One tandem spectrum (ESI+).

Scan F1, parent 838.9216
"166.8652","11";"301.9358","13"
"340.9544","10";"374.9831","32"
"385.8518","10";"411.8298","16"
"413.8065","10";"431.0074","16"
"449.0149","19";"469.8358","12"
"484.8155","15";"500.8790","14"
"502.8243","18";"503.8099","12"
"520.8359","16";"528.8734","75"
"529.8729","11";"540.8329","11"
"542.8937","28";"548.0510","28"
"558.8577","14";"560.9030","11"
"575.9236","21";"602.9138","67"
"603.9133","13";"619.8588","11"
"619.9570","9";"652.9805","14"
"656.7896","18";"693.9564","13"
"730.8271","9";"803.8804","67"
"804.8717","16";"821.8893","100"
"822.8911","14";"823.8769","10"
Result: Precursor loses NH3 to 821.8893, H2O + NH3 to 803.8804. tR 70 s.

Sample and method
Species: Homo sapiens
Acquired on: maXis impact HD
Preparation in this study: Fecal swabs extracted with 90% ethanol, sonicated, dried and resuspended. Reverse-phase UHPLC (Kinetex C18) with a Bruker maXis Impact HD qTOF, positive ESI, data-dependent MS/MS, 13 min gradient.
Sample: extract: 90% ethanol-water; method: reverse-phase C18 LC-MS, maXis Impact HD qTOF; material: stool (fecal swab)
Title: American Gut Phase 1 - Metabolomics
Repository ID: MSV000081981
